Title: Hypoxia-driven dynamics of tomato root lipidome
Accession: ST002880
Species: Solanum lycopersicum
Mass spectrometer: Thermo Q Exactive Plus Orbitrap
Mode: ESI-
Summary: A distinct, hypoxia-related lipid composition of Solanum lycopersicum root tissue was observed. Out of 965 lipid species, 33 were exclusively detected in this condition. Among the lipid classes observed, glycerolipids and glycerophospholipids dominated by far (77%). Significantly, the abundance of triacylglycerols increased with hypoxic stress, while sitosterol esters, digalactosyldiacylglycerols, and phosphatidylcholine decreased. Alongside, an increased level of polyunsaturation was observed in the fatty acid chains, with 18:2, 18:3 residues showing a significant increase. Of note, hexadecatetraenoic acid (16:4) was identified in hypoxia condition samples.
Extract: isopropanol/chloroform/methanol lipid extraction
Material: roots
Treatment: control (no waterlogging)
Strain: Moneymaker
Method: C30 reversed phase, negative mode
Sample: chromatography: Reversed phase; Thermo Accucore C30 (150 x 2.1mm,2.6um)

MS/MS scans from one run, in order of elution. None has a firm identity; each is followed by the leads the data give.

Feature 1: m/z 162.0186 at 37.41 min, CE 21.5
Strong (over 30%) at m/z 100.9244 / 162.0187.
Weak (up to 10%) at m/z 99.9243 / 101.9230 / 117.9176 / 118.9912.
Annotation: Likely inorganic or metal-containing ion. (p = 0.80)

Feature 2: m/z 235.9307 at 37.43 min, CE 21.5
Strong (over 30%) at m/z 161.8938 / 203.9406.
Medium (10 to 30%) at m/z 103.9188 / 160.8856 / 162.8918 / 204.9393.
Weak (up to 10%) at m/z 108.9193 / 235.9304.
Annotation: Likely inorganic or metal-containing ion. (p = 0.80) The spectrum may be mixed.

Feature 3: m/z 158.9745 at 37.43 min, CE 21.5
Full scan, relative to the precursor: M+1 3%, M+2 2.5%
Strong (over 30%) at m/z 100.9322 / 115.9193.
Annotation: Likely inorganic or metal-containing ion. (p = 0.80)

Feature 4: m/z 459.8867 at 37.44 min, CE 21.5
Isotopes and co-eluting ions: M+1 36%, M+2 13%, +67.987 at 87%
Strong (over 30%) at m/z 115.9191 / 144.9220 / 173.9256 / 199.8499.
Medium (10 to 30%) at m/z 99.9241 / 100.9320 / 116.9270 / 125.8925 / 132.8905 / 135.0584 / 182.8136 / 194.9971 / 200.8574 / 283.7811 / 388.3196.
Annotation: Likely inorganic or metal-containing ion. (p = 0.80)

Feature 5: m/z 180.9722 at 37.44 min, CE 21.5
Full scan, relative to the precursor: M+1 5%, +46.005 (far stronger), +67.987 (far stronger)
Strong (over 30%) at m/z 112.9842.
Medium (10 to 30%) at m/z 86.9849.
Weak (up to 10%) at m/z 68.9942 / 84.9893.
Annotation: Likely inorganic or metal-containing ion. (p = 0.80)

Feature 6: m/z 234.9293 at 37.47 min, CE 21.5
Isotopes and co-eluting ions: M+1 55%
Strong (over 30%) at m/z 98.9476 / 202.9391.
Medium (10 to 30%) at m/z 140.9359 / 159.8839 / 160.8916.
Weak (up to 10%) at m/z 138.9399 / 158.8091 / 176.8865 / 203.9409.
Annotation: Likely inorganic or metal-containing ion. (p = 0.80)

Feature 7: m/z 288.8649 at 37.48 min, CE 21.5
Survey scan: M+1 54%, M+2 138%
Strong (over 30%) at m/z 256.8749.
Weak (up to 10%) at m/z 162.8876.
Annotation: Likely inorganic or metal-containing ion. This scan alone may not settle the call. (p = 0.78)

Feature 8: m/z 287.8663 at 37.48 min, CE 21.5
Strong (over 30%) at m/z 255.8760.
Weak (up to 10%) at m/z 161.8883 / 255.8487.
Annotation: Likely inorganic or metal-containing ion. This scan alone may not settle the call. (p = 0.78)

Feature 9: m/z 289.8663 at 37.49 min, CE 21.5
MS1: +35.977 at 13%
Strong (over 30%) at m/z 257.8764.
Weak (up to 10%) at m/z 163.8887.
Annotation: Likely inorganic or metal-containing ion. (p = 0.65)

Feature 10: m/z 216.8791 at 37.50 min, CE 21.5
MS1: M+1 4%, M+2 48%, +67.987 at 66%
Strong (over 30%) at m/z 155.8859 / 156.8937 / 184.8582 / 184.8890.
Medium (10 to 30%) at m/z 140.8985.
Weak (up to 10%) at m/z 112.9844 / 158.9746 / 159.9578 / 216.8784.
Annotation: Likely inorganic or metal-containing ion. (p = 0.80)

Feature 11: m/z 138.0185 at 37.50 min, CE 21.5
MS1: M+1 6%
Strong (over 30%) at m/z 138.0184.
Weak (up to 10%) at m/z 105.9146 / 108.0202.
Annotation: Likely inorganic or metal-containing ion. This scan alone may not settle the call. (p = 0.78)

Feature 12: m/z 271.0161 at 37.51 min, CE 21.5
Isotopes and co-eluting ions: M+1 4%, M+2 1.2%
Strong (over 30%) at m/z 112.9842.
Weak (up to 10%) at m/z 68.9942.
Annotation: Likely inorganic or metal-containing ion. (p = 0.80)

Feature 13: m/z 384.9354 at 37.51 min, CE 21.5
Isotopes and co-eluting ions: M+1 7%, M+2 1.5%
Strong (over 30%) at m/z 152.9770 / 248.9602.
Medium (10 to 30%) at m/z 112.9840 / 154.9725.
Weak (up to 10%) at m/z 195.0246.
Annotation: Likely inorganic or metal-containing ion. (p = 0.80)

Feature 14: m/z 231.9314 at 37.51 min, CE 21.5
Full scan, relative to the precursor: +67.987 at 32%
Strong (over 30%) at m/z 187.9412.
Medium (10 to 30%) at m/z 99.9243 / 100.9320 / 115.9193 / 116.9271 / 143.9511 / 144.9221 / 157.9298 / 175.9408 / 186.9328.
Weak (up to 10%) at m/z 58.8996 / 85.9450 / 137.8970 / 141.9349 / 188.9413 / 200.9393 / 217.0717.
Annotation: Likely inorganic or metal-containing ion. (p = 0.80)

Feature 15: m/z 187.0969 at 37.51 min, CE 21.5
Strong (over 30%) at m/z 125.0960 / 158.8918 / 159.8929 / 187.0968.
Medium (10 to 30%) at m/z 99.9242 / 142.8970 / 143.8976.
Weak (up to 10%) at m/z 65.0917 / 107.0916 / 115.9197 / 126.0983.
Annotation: Likely inorganic or metal-containing ion. This scan alone may not settle the call. (p = 0.78)

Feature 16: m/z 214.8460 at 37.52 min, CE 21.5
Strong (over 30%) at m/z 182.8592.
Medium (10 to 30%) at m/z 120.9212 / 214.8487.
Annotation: Likely inorganic or metal-containing ion. This scan alone may not settle the call. (p = 0.78) The spectrum may be mixed.

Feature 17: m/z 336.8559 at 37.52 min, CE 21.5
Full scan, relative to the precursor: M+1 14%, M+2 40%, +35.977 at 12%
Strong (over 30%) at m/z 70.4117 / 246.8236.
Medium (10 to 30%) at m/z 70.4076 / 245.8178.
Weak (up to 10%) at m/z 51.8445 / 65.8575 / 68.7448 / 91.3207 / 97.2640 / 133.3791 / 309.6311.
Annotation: Likely inorganic or metal-containing ion. This scan alone may not settle the call. (p = 0.78)

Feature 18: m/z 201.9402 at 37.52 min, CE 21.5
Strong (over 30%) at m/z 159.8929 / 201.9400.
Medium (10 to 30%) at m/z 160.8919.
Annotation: Likely inorganic or metal-containing ion. This scan alone may not settle the call. (p = 0.78)

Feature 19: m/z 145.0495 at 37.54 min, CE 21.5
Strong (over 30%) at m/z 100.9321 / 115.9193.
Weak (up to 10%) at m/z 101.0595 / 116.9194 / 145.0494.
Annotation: Likely inorganic or metal-containing ion. (p = 0.80) The spectrum may be mixed.

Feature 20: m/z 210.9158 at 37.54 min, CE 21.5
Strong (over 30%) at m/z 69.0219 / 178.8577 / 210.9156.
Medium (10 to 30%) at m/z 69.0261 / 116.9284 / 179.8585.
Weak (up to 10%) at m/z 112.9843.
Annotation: Likely inorganic or metal-containing ion. (p = 0.80) The spectrum may be mixed.

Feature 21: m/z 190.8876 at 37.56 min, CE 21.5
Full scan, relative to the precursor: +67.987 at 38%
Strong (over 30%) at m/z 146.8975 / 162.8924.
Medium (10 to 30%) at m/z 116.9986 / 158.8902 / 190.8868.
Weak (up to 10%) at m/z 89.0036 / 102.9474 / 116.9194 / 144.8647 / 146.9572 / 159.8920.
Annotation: Likely inorganic or metal-containing ion. (p = 0.80)

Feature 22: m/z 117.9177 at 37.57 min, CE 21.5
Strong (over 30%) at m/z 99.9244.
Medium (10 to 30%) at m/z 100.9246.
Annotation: Likely inorganic or metal-containing ion. This scan alone may not settle the call. (p = 0.78) The spectrum may be mixed.

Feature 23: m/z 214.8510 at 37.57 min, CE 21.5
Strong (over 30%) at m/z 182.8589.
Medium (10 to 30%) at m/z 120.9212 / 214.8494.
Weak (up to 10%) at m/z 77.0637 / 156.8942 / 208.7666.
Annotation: Likely inorganic or metal-containing ion. This scan alone may not settle the call. (p = 0.78) The spectrum may be mixed.

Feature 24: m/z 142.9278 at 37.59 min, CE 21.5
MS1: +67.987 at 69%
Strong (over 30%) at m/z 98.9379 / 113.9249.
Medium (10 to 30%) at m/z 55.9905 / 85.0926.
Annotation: Likely inorganic or metal-containing ion. (p = 0.65)

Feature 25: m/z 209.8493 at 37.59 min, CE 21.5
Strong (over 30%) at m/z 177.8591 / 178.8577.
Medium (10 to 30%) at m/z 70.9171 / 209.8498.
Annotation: Likely inorganic or metal-containing ion. (p = 0.80)
